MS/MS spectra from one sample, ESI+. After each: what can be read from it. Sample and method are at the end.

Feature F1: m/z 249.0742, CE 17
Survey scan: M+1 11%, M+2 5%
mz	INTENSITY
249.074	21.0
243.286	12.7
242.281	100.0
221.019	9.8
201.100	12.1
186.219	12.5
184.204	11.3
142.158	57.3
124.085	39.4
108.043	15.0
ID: Fragments with one fitting formula: 124.085 C6H10N3+. Eluted at 19.8 min.

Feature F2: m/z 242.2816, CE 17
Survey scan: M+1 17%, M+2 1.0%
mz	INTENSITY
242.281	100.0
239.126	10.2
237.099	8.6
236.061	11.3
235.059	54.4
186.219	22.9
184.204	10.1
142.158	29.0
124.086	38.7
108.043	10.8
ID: Tentative composition C16H36N+. Eluted at 19.8 min.

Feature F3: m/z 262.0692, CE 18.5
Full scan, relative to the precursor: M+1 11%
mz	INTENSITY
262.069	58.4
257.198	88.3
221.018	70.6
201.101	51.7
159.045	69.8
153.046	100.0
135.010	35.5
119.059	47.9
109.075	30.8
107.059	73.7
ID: Fragments with one fitting formula: 119.059 C7H7N2+, 109.075 C6H9N2+, 107.059 C6H7N2+. Eluted at 19.9 min.

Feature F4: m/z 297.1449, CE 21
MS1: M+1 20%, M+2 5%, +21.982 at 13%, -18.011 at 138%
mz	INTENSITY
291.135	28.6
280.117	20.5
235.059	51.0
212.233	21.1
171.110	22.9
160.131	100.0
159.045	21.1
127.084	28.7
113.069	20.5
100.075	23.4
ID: Fragments with one fitting formula: 113.069 C5H9N2O+. Eluted at 19.9 min.

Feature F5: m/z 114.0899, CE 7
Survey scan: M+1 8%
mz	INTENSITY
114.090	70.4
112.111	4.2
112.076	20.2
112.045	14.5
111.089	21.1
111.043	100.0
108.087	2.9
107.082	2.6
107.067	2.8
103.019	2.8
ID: Tentative composition C6H12NO+. Possibly formed in the source. Some main peaks are unassigned, so the spectrum may be mixed. Eluted at 19.9 min.

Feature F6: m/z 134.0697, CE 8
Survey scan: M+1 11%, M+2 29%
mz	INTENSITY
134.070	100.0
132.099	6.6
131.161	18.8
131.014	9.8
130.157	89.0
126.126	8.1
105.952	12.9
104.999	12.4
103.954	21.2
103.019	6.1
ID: Unassigned. Eluted at 19.9 min.

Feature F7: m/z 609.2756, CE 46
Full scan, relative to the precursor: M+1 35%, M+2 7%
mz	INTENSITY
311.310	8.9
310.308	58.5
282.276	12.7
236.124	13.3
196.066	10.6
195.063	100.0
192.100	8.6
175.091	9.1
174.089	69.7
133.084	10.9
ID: Reserpine, COC(=O)C1C2CC3c4[nH]c5cc(OC)ccc5c4CCN3CC2CC(OC(=O)c2cc(OC)c(OC)c(OC)c2)C1OC or a close isomer (C33H40N2O9, [M+H]+). Eluted at 20.0 min.

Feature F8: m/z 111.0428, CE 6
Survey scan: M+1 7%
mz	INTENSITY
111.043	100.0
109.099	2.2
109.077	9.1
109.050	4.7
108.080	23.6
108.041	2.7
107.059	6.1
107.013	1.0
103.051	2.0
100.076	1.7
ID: Unassigned. Eluted at 20.1 min.

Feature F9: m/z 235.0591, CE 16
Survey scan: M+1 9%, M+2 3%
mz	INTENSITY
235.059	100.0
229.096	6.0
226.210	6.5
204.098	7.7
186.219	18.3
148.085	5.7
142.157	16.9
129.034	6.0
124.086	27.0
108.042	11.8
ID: Fragments with one fitting formula: 124.086 C6H10N3+. Eluted at 20.2 min.

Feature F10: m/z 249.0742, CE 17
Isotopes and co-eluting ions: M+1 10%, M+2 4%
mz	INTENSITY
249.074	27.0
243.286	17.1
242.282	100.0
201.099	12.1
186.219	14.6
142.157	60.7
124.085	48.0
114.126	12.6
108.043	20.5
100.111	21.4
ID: Fragments with one fitting formula: 124.085 C6H10N3+, 100.111 C6H14N+. Eluted at 20.3 min.

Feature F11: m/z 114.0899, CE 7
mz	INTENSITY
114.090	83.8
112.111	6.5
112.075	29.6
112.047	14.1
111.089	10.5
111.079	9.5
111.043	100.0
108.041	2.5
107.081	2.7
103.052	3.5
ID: Tentative composition C6H12NO+. Possibly formed in the source. Eluted at 20.3 min.

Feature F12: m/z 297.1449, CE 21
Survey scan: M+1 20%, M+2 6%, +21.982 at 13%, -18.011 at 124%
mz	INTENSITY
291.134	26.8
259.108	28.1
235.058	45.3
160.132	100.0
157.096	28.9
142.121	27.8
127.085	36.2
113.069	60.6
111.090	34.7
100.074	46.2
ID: Fragments with one fitting formula: 160.132 C8H18NO2+, 113.069 C5H9N2O+, 111.090 C6H11N2+. Formula candidates: C11H25N2O5S+ (score 0.21, explains 68%). Eluted at 20.3 min.

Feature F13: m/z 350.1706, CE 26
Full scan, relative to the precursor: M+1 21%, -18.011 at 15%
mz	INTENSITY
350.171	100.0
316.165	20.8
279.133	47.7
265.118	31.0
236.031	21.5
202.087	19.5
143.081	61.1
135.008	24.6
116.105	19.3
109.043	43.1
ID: No annotation. Eluted at 20.3 min.

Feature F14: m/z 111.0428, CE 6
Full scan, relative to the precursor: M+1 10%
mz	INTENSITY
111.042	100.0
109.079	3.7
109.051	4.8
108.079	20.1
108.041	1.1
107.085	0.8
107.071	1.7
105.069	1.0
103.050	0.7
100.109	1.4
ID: No annotation. Eluted at 20.5 min.

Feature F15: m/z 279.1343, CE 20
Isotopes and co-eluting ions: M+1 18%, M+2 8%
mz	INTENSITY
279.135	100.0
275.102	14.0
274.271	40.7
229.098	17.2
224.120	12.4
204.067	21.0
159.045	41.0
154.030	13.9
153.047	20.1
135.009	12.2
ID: Not annotated. Eluted at 20.5 min.

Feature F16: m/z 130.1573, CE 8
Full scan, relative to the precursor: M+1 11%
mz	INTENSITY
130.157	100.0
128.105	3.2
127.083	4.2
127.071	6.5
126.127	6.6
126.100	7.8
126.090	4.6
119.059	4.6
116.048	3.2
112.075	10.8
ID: Not annotated. Eluted at 20.5 min.

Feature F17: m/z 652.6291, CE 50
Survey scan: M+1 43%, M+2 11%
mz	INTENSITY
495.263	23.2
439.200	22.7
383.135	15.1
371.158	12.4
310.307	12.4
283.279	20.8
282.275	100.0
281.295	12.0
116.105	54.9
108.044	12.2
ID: Fragments with one fitting formula: 108.044 C6H6NO+. Eluted at 20.6 min.

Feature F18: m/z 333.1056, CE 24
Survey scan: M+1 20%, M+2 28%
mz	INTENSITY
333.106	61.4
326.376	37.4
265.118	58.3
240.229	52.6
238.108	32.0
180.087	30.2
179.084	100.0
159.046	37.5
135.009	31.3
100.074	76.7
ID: No confident match or formula. Eluted at 20.6 min.

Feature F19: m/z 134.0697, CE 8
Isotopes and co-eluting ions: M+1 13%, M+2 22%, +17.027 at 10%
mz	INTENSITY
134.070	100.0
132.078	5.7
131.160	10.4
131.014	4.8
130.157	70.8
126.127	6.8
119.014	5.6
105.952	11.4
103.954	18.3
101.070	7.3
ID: Fragments with one fitting formula: 101.070 C4H9N2O+. Eluted at 20.6 min.

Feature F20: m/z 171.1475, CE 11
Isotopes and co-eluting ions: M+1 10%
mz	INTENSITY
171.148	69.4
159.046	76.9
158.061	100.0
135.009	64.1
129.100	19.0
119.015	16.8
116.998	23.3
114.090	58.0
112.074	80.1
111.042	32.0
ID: Tentative composition C9H19N2O+. This spectrum alone may not be enough to confirm it. Some main peaks are unassigned, so the spectrum may be mixed. Eluted at 20.6 min.

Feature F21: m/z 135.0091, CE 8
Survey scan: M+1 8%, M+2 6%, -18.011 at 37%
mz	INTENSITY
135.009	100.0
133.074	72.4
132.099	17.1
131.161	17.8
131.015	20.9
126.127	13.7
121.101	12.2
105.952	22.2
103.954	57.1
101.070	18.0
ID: Unknown. Eluted at 20.6 min.

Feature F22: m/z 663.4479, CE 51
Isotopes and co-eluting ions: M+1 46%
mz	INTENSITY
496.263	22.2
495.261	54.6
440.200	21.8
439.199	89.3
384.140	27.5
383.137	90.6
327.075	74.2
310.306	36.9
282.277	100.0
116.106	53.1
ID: The ion is C42H64O4P+. Eluted at 20.7 min.

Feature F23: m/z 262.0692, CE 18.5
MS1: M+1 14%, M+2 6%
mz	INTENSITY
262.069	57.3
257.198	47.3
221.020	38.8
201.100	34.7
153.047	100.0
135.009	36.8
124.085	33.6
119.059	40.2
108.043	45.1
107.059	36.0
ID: Fragments with one fitting formula: 124.085 C6H10N3+, 119.059 C7H7N2+, 107.059 C6H7N2+. Eluted at 20.8 min.

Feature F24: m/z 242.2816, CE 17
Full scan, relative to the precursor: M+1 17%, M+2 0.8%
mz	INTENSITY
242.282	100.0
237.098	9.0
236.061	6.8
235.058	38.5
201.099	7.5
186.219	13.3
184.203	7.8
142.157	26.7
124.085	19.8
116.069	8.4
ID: Tentative composition C16H36N+. This spectrum alone may not be enough to confirm it. Eluted at 20.8 min.

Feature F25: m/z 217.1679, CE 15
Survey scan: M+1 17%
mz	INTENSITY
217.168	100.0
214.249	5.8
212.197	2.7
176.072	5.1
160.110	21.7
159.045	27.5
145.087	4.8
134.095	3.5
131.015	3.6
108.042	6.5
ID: Fragments with one fitting formula: 160.110 C11H14N+, 134.095 C9H12N+. Eluted at 20.8 min.

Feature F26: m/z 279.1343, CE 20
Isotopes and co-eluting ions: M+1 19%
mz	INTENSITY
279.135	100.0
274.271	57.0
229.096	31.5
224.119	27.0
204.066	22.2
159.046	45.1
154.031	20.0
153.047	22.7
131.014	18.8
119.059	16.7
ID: Fragments with one fitting formula: 119.059 C7H7N2+. Eluted at 21.1 min.

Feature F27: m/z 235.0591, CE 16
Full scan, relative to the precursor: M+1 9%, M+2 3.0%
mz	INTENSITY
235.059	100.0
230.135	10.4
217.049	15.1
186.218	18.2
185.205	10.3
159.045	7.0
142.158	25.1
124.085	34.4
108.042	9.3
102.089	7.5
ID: Neutral losses: H2O to 217.049. Fragments with one fitting formula: 124.085 C6H10N3+. Eluted at 21.1 min.

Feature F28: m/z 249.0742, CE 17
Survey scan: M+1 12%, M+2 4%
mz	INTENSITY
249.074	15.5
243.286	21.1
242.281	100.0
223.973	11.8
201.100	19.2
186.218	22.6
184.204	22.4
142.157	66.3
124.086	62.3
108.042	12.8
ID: No confident match or formula. Eluted at 21.3 min.

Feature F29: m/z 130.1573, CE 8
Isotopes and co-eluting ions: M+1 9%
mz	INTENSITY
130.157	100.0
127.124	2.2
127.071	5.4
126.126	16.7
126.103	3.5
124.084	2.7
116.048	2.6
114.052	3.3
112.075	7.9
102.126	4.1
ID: Neutral losses: C2H4 to 102.126. Fragments with one fitting formula: 102.126 C6H16N+. Eluted at 21.3 min.

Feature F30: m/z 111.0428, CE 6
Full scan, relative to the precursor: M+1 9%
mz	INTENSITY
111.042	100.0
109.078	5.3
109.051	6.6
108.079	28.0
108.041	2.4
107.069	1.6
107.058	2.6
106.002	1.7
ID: Unknown. Eluted at 21.3 min.

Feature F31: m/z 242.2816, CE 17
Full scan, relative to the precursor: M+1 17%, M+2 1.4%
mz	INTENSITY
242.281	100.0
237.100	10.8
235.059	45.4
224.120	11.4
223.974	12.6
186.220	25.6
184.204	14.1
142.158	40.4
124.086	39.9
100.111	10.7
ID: Tentative composition C16H36N+. Eluted at 21.4 min.

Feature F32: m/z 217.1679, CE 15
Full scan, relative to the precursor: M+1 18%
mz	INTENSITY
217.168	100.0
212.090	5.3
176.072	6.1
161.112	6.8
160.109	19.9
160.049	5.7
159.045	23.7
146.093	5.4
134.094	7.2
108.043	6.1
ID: Fragments with one fitting formula: 134.094 C9H12N+. Eluted at 21.4 min.

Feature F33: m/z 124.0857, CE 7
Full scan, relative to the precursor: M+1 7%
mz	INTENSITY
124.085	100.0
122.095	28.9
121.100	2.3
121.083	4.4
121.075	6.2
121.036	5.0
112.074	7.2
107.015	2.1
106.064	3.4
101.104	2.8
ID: Tentative composition C6H10N3+. This spectrum alone may not be enough to confirm it. Eluted at 21.5 min.

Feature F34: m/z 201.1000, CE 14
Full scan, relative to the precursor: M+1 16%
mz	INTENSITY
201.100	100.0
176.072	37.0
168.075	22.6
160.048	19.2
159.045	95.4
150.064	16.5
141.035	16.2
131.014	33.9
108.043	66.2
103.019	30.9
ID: Tentative composition C12H13N2O+. This spectrum alone may not be enough to confirm it. Some main peaks are unassigned, so the spectrum may be mixed. Eluted at 21.5 min.

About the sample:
Source: Homo sapiens
Instrument: Agilent 6550 QTOF
Sample: material: follicular fluid; method: HILIC positive mode; sample source: Follicular fluid; fertility status: Control
Study: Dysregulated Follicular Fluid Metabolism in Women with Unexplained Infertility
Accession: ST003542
